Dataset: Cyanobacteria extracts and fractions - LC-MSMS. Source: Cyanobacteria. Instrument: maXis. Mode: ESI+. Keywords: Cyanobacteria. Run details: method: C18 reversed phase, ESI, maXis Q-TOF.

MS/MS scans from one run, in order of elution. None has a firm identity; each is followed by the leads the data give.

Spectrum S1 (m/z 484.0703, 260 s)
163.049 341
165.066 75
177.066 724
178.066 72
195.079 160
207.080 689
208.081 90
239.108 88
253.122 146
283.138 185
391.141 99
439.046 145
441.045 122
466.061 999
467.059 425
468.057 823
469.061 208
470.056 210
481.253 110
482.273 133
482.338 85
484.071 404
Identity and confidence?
Neutral losses: H2O to 466.061, CH3NO to 439.046. No formula scored well. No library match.

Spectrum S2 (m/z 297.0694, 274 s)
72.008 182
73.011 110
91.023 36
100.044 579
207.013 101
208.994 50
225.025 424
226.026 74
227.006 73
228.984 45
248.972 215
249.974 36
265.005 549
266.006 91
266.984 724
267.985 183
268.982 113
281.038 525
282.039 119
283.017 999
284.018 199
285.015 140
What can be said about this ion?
Likely metal adduct ion.

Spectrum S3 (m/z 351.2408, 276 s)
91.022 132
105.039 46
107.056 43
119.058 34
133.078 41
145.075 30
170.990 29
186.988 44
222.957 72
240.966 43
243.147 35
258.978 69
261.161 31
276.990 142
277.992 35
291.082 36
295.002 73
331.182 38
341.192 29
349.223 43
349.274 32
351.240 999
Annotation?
Ion formula probably C21H32N2NaO+. Another ion of the same compound would help confirm this.

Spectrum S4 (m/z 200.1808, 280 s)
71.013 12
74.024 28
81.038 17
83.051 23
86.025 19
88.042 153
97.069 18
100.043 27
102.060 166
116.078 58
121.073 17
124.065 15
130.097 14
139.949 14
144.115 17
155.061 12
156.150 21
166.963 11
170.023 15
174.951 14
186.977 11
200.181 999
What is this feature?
No formula scored well. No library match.

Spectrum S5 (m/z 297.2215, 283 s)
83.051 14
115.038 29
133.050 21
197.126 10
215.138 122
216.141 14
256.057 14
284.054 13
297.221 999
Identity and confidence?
Ranked ion formulas (unconfirmed): C16H29N2O3+, score 0.12. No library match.

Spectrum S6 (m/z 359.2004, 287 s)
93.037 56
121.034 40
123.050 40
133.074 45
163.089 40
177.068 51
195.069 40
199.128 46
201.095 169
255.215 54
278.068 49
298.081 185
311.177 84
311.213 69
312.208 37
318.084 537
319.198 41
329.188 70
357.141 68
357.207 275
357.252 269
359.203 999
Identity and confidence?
Neutral losses: CH2O to 329.188. No formula scored well. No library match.

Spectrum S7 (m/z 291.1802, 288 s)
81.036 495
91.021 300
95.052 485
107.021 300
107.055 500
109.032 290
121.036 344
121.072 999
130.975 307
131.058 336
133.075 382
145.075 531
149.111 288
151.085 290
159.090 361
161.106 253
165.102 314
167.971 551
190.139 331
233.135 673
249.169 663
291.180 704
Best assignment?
Neutral losses: C2H2O to 249.169. No formula scored well. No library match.

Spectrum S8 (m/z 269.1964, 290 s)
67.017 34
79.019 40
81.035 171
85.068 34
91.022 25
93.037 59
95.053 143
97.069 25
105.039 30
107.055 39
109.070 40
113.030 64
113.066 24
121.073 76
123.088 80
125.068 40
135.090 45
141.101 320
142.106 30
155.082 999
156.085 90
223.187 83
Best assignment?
Small ions: 81.035 C5H5O+. Ranked ion formulas (unconfirmed): C13H25N4O2+, score 0.24. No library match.

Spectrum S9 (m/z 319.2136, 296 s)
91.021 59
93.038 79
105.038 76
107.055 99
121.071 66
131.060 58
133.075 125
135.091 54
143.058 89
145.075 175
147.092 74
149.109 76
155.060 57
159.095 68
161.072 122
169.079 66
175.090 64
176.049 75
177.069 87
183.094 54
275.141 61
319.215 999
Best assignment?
Ranked ion formulas (unconfirmed): C17H27N4O2+, score 0.08. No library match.

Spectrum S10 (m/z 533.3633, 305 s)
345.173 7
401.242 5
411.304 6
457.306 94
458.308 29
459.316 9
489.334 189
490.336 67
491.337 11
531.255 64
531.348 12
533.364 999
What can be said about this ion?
Ranked ion formulas (unconfirmed): C27H53N2O6S+, score 0.14. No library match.

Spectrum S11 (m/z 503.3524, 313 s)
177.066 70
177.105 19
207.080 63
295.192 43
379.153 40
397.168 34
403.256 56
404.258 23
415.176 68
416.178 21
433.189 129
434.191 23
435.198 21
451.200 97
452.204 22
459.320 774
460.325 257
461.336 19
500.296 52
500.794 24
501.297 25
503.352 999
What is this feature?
Ranked ion formulas (unconfirmed): C26H51N2O5S+, score 0.10. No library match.

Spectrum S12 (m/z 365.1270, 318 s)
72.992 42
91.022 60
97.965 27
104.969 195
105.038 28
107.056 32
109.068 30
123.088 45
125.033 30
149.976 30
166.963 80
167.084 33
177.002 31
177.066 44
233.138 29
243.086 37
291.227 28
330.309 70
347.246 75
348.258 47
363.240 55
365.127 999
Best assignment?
Small ions: 72.992 C2HO3+. No formula scored well. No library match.

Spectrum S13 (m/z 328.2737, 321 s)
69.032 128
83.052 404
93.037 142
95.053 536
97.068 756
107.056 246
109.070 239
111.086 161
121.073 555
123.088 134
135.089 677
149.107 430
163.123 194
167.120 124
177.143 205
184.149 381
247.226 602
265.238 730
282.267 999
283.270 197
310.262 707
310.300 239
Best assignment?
Neutral losses: H2O to 310.262, CH2O2 to 282.267. No formula scored well. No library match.

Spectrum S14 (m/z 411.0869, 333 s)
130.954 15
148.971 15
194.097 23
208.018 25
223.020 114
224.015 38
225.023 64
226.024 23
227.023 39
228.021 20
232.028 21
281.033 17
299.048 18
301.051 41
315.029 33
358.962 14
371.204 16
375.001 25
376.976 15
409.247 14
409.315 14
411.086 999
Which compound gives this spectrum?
Ranked ion formulas (unconfirmed): C17H19N2O8S+, score 0.10. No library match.

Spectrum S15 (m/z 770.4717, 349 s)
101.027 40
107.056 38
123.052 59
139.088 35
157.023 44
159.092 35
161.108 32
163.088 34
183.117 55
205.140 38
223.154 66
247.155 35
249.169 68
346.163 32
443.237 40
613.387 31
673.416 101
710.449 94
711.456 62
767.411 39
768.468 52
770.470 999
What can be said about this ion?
Neutral losses: C2H4O2 to 710.449. Small ions: 139.088 C7H11N2O+. No formula scored well. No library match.

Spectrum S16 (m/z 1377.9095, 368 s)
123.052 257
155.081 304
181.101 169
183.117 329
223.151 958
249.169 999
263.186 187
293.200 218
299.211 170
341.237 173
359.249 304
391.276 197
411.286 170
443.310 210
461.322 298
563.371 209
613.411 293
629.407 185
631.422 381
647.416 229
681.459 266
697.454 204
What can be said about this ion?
Ion formula probably C74H130NaO21+. Another ion of the same compound would help confirm this. Some main peaks are unassigned, so the spectrum may be mixed.

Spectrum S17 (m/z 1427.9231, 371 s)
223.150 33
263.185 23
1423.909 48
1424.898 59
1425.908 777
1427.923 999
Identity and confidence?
The ion is C78H132NaO21+. Another ion of the same compound would help confirm this.

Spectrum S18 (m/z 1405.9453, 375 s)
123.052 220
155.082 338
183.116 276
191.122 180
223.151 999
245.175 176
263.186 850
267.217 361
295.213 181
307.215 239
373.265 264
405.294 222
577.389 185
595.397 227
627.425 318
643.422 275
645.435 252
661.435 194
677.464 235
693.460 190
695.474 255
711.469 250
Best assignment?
Ion C78H133O21+, likely [M+H]+ of C78H132O21; structure open. Some main peaks are unassigned, so the spectrum may be mixed.

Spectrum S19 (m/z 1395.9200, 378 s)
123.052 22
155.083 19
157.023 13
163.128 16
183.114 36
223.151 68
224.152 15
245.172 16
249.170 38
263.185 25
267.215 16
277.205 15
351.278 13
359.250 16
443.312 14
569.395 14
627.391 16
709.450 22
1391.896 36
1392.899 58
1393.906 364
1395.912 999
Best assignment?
The ion is C74H132NaO22+. Another ion of the same compound would help confirm this.

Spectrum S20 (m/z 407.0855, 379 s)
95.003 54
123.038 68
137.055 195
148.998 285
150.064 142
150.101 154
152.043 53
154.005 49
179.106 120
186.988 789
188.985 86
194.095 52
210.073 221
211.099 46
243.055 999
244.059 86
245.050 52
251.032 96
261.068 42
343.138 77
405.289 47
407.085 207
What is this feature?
Ranked ion formulas (unconfirmed): C17H19N4O4S2+, score 0.19. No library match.

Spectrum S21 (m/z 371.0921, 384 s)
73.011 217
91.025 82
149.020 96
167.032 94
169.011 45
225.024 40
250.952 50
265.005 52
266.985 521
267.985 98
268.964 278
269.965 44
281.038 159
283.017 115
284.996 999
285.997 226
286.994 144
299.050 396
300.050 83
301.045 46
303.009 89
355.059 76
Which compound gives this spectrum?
Ranked ion formulas (unconfirmed): C15H19N2O7S+, score 0.13. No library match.

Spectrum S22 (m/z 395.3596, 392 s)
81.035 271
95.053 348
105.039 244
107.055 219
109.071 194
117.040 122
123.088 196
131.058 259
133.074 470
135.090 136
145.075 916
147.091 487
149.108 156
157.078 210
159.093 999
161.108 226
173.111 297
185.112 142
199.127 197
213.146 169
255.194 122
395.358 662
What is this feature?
Small ions: 81.035 C5H5O+. No formula scored well. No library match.
